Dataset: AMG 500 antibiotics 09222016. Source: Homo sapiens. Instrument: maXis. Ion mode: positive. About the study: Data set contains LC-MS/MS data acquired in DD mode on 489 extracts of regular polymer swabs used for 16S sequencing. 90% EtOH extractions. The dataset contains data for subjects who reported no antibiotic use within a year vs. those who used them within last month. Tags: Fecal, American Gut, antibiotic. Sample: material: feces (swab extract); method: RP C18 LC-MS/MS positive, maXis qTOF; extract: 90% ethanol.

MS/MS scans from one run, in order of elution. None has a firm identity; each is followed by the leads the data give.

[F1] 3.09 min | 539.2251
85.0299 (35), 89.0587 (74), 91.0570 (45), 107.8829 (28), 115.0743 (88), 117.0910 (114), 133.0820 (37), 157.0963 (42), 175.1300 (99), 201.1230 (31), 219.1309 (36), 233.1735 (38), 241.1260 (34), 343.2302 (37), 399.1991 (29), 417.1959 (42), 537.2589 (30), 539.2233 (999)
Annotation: Ion formula C28H36NaO9+; adduct and structure open. This ion alone may not settle the call.

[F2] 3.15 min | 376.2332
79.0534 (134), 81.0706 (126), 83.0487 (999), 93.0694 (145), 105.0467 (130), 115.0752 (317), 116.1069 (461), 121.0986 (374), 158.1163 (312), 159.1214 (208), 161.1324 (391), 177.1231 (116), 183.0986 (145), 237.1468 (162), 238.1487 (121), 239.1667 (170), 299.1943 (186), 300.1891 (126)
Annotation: Ion formula C18H34NO7+; adduct and structure open. A better scan would help confirm this.
Peaks:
- 79.0534 = C6H7+
- 81.0706 = C6H9+
- 83.0487 = C5H7O+
- 93.0694 = C7H9+
- 115.0752 = C6H11O2+
- 161.1324 = C12H17+
- 239.1667 = C17H21N+•

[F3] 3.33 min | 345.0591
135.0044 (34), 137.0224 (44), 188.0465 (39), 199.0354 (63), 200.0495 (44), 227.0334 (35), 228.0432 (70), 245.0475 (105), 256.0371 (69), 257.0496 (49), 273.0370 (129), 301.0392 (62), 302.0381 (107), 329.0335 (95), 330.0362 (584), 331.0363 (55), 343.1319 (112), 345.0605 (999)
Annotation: Ion formula C17H13O8+; adduct and structure open. A better scan would help confirm this.

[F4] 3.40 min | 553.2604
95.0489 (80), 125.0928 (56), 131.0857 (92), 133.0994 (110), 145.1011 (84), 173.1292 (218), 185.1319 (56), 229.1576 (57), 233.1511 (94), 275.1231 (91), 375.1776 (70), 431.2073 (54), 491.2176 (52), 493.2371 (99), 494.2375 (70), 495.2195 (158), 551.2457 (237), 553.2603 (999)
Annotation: Ion formula C26H42NaO11+; adduct and structure open. A better scan would help confirm this.
Peaks:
- 95.0489 = C6H7O+
- 125.0928 = C6H14NaO+
- 131.0857 = C10H11+
- 145.1011 = C11H13+
- 185.1319 = C14H17+
- 229.1576 = C16H21O+
- 233.1511 = C13H22NaO2+
- 375.1776 = C19H28NaO6+
- 495.2195 = C23H36NaO10+
- 553.2603 = precursor

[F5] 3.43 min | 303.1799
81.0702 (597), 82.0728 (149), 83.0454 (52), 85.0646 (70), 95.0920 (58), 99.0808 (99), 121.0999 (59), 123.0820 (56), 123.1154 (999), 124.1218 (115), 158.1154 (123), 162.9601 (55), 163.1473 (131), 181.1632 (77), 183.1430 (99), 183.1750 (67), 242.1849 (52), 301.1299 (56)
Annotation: Best ion formula, uncertain: C15H27O6+.

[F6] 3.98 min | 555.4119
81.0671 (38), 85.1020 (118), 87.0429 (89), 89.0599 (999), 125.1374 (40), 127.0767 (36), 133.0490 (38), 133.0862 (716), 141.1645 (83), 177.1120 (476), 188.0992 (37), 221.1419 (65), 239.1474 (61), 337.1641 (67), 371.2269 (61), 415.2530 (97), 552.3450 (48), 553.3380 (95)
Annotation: C28H59O10+; most likely C28H58O10 as [M+H]+. No structure assigned. Class: Organooxygen compounds.
Possible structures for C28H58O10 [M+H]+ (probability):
- CCCCCCCCCCOCCOCCOCCOCCOCCOCCOCCOCCOCCO: 21%
- CC(C)CCCCCCCOCCOCCOCCOCCOCCOCCOCCOCCOCCO: 4%
- CCCCCCCCC(C)OCCOCCOCCOCCOCCOCCOCCOCCOCCO (in silico): 3%
- other: 72%
Peaks:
- 85.1020 = C6H13+
- 87.0429 = C4H7O2+
- 89.0599 = C4H9O2+
- 133.0862 = C6H13O3+
- 177.1120 = C8H17O4+
- 371.2269 = C16H35O9+
- 415.2530 = C18H39O10+

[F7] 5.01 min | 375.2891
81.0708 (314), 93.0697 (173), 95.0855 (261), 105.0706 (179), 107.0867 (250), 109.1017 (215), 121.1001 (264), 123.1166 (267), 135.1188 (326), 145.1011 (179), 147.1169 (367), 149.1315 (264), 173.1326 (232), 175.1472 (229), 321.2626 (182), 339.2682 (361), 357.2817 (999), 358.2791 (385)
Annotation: Ion formula C24H39O3+; adduct and structure open.

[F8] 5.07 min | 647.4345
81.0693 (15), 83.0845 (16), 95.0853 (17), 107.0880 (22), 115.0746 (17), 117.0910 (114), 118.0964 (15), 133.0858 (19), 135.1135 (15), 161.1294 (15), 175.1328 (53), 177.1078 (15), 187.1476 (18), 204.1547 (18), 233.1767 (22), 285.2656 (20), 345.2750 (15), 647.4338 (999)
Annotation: Tentatively CCCCCCCCCCCCCC(=O)OCCOCCOCCOCCOCCOCCOCCOCCOCCO or a related isomer (C32H64O11, [M+Na]+). This ion alone may not settle the call.
Peaks:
- 81.0693 = C6H9+
- 83.0845 = C6H11+
- 95.0853 = C7H11+
- 115.0746 = C6H11O2+
- 117.0910 = C6H13O2+
- 133.0858 = C6H13O3+
- 175.1328 = C9H19O3+
- 187.1476 = C14H19+
- 647.4338 = precursor
